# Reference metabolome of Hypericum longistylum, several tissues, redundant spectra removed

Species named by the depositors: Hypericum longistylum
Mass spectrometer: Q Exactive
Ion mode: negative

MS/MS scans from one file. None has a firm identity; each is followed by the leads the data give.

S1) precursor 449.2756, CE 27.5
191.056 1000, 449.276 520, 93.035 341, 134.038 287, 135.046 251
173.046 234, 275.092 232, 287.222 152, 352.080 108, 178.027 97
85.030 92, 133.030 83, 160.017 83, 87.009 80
Neutral losses: C6H10O5 to 287.222. Fragments with one fitting formula: 93.035 C6H5O-, 87.009 C3H3O3-, 85.030 C4H5O2-. Formula: undetermined. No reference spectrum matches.

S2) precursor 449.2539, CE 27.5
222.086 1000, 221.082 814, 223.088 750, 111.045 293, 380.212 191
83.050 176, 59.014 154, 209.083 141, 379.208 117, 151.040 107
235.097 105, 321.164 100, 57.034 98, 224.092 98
Tentative composition C25H37O7-.

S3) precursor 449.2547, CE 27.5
449.254 1000 C25H37O7- precursor, 101.061 823 C5H9O2-, 347.186 810 C20H27O5- (C5H10O2 lost), 348.190 101, 123.009 84
137.025 74 C7H5O3-, 225.077 51 C11H13O5-, 149.025 48 C8H5O3-, 289.145 47 C17H21O4- (C8H16O3 lost), 78.959 40
150.033 40, 329.177 33 C20H25O4- (C5H12O3 lost), 275.129 30, 102.064 24
Tentative composition C25H37O7-.

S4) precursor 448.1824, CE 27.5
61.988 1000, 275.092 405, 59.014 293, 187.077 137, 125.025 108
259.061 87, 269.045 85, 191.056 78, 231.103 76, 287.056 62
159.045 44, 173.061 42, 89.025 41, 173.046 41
Fragments with one fitting formula: 125.025 C6H5O3-, 59.014 C2H3O2-. Formula: undetermined. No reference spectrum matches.

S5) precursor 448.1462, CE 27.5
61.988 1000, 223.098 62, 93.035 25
Formula candidates: C18H26NO12- (score 0.89, explains 100%). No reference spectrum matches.

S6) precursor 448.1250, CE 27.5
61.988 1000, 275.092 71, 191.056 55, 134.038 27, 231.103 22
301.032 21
Formula: undetermined. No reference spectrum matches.

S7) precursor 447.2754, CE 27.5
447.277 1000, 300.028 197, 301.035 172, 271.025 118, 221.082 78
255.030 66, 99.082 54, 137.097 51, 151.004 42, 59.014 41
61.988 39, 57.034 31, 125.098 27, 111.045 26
Fragments with one fitting formula: 137.097 C9H13O-, 125.098 C8H13O-, 111.045 C6H7O2-, 99.082 C6H11O-, 59.014 C2H3O2-, 57.034 C3H5O-. Formula: undetermined. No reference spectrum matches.

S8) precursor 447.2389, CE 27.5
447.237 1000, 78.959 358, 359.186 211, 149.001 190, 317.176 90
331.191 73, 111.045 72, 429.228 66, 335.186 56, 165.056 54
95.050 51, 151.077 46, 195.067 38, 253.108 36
Fragments with one fitting formula: 111.045 C6H7O2-, 95.050 C6H7O-. Formula: undetermined. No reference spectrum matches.

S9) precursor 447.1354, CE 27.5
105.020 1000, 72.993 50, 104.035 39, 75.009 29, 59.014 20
Fragments with one fitting formula: 105.020 C3H5O4-. Formula candidates: C25H20FN2O5- (score 0.50, explains 100%); C16H23N4O11- (score 0.10, explains 94%). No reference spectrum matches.

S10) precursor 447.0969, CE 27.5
120.997 1000 C3H5O3S-, 145.030 607 C9H5O2-, 325.093 342 C15H17O8- (C3H6O3S lost), 117.035 75 C8H5O-, 119.050 73 C8H7O-
163.040 63 C9H7O3-, 59.014 46 C2H3O2-, 221.082 41 C12H13O4-, 102.986 38, 326.096 35
191.057 32, 283.050 30, 146.033 29, 71.014 27
Tentative composition C18H23O11S-.

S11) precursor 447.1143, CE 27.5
88.988 1000 C2HO4-, 285.134 206 C14H21O6- (C4H2O7 lost), 255.030 184, 284.033 171 C15H8O6-•, 60.993 136 CHO3-
227.035 132 C13H7O4-, 75.009 106 C2H3O3-, 59.014 103 C2H3O2-, 285.040 86 C15H9O6- (C3H14O7 lost), 267.123 72 C14H19O5- (C4H4O8 lost)
72.993 49 C2HO3-, 256.036 40, 300.028 34, 151.004 30
Tentative composition C18H23O13-.

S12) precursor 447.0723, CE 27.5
447.072 1000 C24H15O9- precursor, 295.025 683, 296.031 210, 267.030 128, 323.020 78
268.037 55, 239.035 53, 300.028 41, 123.046 37, 297.039 37
301.035 37 C15H9O7- (C9H6O2 lost), 282.017 36, 223.040 35, 211.134 34
[M-H]- of C24H16O9, probably Mururin A, O=c1cc2oc3cc4c(c5oc(O)cc(c2cc1O)c35)CC(O)C(c1ccc(O)c(O)c1)O4.
Possible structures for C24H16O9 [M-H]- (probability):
Mururin A, O=c1cc2oc3cc4c(c5oc(O)cc(c2cc1O)c35)CC(O)C(c1ccc(O)c(O)c1)O4: 0.75
other: 0.25

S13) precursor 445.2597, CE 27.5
445.259 1000 C26H37O6- precursor, 235.098 729 C13H15O4-, 221.082 369 C12H13O4-, 222.089 99, 236.101 63
165.056 55 C9H9O3-, 111.045 54 C6H7O2-, 207.066 49 C11H11O4-, 191.108 37 C12H15O2-, 359.187 35 C21H27O5- (C5H10O lost)
261.186 30 C17H25O2- (C9H12O4 lost), 123.046 27, 217.087 26, 151.040 25
Tentative composition C26H37O6-.

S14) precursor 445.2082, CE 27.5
151.004 1000, 59.014 952 C2H3O2-, 341.030 755, 89.025 741 C3H5O3-, 283.155 731 C15H23O5- (C6H10O5 lost)
445.207 604 C21H33O10- precursor, 71.014 590 C3H3O2-, 265.144 584 C15H21O4- (C6H12O6 lost), 73.030 580 C3H5O2-, 178.999 534
295.025 406, 323.020 369, 221.155 322 C14H21O2-, 101.025 315 C4H5O3-
Tentative composition C21H33O10-.

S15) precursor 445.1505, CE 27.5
150.032 1000 C8H6O3-•, 209.118 576 C12H17O3-, 287.056 457 C15H11O6- (C8H14O3 lost), 137.025 365 C7H5O3-, 165.019 364 C8H5O4-
121.030 323 C7H5O2-, 111.045 252 C6H7O2-, 59.014 244 C2H3O2-, 235.098 234 C13H15O4-, 236.101 231
299.019 217, 263.092 199 C14H15O5- (C9H10O4 lost), 61.988 181, 219.067 161 C12H11O4-
Tentative composition C23H25O9-.
